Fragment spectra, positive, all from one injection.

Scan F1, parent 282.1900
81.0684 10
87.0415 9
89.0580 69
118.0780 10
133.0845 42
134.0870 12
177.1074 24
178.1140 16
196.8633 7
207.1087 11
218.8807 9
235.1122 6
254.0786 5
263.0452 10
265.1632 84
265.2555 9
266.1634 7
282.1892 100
Ion formula probably C12H28NO6+. A better scan would help confirm this. RT 2.4 min.

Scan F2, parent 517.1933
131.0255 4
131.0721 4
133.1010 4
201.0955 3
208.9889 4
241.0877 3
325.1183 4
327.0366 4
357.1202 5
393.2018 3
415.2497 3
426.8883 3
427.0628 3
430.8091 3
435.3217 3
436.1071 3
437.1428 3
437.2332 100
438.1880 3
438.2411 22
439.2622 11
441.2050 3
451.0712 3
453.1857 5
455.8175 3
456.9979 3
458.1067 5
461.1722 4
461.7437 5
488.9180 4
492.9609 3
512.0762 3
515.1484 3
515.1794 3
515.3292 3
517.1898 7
Ion formula probably C18H38NaO13S+. This ion alone may not settle the call. Confidence 0.67. RT 2.4 min.
Fragment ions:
- 133.1010 = C10H13+
- 357.1202 = C13H25O9S+
- 437.2332 = C18H38NaO10+ (SO3 lost)
- 517.1898 = precursor

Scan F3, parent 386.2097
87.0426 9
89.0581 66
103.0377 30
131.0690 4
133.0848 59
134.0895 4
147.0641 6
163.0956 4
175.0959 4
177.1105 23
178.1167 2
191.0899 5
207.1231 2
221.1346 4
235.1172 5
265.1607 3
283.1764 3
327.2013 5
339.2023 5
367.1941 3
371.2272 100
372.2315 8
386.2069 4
Likely magnesium adduct ion: MgC13H34N2O9+. Confidence 0.74. RT 2.5 min.

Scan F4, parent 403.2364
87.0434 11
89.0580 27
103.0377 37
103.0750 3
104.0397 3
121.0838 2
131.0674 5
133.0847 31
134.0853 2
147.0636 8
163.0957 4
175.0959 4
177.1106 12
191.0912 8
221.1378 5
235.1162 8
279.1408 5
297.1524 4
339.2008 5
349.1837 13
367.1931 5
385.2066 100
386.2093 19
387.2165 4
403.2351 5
Likely magnesium adduct ion: MgC14H36N4O6Na+. Confidence 0.73. RT 2.5 min.

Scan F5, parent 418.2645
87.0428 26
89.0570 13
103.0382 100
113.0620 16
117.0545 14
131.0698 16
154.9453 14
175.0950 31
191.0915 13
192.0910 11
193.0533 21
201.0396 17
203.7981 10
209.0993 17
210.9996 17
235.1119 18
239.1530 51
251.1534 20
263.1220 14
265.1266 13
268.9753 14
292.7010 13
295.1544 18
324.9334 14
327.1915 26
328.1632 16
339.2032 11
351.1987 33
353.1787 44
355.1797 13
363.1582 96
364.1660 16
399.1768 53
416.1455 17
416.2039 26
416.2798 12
Small ions: 117.0545 C5H9O3+, 103.0382 C4H7O3+. RT 2.6 min.

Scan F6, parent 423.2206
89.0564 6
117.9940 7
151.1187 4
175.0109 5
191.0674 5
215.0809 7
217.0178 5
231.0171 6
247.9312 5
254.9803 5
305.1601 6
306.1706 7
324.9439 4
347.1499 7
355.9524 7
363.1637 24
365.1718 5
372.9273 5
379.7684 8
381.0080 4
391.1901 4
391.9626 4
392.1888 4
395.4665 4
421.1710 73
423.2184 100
Ion formula probably C26H32ClN2O+. A better scan would help confirm this. RT 2.6 min.

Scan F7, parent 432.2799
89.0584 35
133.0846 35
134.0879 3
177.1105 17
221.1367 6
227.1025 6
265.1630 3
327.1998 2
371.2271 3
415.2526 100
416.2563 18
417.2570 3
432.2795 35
Likely Nonaethylene glycol, OCCOCCOCCOCCOCCOCCOCCOCCOCCO (C18H38O10, [M+NH4]+). RT 2.6 min.

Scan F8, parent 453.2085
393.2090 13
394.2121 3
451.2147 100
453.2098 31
Composition C18H38KO10+; not identified further. This ion alone may not settle the call. Much of the strong signal is not assigned to this ion. RT 2.6 min.

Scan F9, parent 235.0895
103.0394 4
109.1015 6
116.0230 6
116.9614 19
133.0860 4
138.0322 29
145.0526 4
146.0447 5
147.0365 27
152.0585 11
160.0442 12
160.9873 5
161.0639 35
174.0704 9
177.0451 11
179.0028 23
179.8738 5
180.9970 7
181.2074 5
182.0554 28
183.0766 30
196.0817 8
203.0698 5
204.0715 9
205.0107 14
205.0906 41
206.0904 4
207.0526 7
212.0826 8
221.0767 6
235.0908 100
Small ions: 109.1015 C8H13+. RT 2.6 min.

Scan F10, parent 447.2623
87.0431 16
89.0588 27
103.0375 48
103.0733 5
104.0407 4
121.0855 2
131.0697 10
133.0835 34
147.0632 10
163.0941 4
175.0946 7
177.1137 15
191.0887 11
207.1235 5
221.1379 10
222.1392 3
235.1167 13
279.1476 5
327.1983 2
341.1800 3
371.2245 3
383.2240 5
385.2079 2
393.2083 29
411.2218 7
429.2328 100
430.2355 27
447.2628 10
Small ions: 89.0588 C4H9O2+, 87.0431 C4H7O2+. Possible markers: 89.0588 (polyethylene glycol unit). RT 2.7 min.

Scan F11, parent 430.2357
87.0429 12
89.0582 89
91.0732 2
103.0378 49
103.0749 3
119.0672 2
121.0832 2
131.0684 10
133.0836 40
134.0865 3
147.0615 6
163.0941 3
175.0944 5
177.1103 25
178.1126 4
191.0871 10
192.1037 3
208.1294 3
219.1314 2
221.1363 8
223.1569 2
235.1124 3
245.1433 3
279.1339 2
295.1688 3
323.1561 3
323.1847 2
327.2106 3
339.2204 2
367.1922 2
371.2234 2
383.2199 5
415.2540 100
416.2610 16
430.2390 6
Small ions: 103.0378 C4H7O3+, 87.0429 C4H7O2+. RT 2.7 min.

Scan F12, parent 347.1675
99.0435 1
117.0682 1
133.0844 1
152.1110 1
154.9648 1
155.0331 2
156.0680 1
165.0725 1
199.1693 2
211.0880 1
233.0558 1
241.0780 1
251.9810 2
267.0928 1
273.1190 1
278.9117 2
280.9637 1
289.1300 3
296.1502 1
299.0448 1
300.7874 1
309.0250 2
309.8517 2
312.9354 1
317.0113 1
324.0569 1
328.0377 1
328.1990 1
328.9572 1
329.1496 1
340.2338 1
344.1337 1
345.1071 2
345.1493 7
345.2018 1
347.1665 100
Ion formula probably C14H28NaO8+. This ion alone may not settle the call. RT 2.7 min.

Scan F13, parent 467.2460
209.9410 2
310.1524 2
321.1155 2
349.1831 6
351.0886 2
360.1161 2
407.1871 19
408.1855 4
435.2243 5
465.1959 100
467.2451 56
Ion formula probably C19H40NaO11+. This ion alone may not settle the call. RT 2.7 min.

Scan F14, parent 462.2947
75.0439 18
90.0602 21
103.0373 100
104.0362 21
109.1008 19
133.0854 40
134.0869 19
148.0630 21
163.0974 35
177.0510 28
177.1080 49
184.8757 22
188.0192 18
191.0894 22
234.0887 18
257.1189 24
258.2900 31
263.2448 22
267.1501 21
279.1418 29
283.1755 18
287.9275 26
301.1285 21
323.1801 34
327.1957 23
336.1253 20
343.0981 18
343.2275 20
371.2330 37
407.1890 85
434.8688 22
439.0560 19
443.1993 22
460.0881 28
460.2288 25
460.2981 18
Small ions: 109.1008 C8H13+, 75.0439 C3H7O2+. RT 2.7 min.

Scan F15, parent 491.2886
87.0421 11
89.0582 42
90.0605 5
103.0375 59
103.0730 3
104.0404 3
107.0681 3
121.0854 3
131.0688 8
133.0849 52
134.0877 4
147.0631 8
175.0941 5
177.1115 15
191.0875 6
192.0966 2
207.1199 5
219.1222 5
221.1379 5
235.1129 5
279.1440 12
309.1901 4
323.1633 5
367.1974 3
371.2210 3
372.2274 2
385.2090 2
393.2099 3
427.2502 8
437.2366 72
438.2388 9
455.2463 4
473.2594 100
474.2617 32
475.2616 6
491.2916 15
Ion formula probably C28H44O5P+. This spectrum alone may not be enough to confirm it. RT 2.8 min.

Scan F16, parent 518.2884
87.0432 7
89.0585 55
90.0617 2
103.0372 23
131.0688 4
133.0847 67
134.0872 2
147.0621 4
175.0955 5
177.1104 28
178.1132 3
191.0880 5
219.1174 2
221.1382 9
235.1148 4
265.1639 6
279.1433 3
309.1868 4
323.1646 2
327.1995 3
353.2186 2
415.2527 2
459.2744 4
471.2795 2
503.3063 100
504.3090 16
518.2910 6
Small ions: 89.0585 C4H9O2+, 87.0432 C4H7O2+. Possible markers: 89.0585 (polyethylene glycol unit). RT 2.8 min.

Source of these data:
Sample origin: Homo sapiens
Instrument: maXis
Study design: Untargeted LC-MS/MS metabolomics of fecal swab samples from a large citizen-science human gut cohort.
Clinical group: healthy
Extract: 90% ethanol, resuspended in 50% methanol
Material: feces
Title: AmericanGut3K dataset
